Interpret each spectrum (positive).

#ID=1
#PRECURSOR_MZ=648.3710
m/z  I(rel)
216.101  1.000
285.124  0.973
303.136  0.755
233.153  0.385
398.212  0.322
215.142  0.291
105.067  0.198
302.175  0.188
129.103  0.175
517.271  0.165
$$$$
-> Candidate ion formulas, none certain: C35H54NO10+, score 0.71. Under C35H54NO10+: fragment formulas: 517.271 C29H41O8+, 398.212 C20H32NO7+, 303.136 C21H19O2+, 285.124 C21H17O+, 233.153 C15H21O2+, 216.101 C13H14NO2+, 215.142 C15H19O+, 105.067 C8H9+. RT = 3.2 min

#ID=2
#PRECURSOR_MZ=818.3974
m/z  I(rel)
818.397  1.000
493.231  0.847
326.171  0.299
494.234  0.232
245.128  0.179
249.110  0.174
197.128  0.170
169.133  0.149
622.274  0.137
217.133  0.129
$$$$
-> Fragments with one fitting formula: 169.133 C9H17N2O+. RT = 3.2 min

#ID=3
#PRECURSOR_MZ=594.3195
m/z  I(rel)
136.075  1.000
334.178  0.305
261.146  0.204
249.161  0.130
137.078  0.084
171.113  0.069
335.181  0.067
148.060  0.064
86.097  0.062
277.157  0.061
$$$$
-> Candidate ion formulas, none certain: C38H44NO5+, score 0.17. RT = 3.2 min

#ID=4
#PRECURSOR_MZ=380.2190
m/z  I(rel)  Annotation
136.075  1.000
196.096  0.920  C10H14NO3+ (loss of C9H16N2O2)
179.069  0.647  C10H11O3+
137.059  0.348  C8H9O2+
86.097  0.296  C5H12N+
157.133  0.201  C8H17N2O+
267.133  0.144  C13H19N2O4+ (loss of C6H11NO)
231.124  0.097
197.099  0.094
147.043  0.085  C9H7O2+
$$$$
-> Ion C19H30N3O5+, likely [M+H]+ of C19H29N3O5; structure open. A better scan would help confirm this. RT = 3.2 min.
Ranked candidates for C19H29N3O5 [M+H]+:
0.07 Thr-Leu-Phe, CC(C)CC(NC(=O)C(N)C(C)O)C(=O)NC(Cc1ccccc1)C(=O)O
0.04 Thr-Phe-Leu, CC(C)CC(NC(=O)C(Cc1ccccc1)NC(=O)C(N)C(C)O)C(=O)O
0.03 Thr-Phe-Ile, CCC(C)C(NC(=O)C(Cc1ccccc1)NC(=O)C(N)C(C)O)C(=O)O
0.03 Thr-Ile-Phe, CCC(C)C(NC(=O)C(N)C(C)O)C(=O)NC(Cc1ccccc1)C(=O)O
0.83 something else

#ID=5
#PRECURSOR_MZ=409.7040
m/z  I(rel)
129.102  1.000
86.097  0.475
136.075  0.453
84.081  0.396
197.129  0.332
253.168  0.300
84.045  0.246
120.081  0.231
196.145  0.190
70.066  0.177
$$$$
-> Fragments with one fitting formula: 84.081 C5H10N+, 84.045 C4H6NO+. Commonly read as 84.081 (lysine or pipecolate immonium), 84.045 (glutamate or glutamine fragment), though other structures fit. RT = 3.2 min

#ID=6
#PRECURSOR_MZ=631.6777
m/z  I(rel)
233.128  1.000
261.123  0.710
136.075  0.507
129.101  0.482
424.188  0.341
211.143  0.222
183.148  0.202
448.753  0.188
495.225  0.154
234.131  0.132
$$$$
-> No confident match or formula. RT = 3.2 min

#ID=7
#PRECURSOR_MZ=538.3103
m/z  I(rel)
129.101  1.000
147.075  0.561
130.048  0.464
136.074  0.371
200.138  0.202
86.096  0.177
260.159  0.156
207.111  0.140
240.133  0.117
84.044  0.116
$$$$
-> Fragments with one fitting formula: 130.048 C5H8NO3+, 86.096 C5H12N+, 84.044 C4H6NO+. Commonly read as 86.096 (leucine or isoleucine immonium), though other structures fit. RT = 3.2 min

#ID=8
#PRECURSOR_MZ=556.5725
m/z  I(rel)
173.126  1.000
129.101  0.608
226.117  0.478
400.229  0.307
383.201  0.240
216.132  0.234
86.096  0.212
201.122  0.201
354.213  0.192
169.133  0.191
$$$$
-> Fragments with one fitting formula: 169.133 C9H17N2O+, 86.096 C5H12N+. Commonly read as 86.096 (leucine or isoleucine immonium), though other structures fit. RT = 3.2 min

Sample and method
Organism or sample type: Mus musculus
Mass spectrometer: impact
Sample: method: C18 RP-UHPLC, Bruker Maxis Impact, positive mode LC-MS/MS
Tags: GNPS, Metabolomics, mus musculus
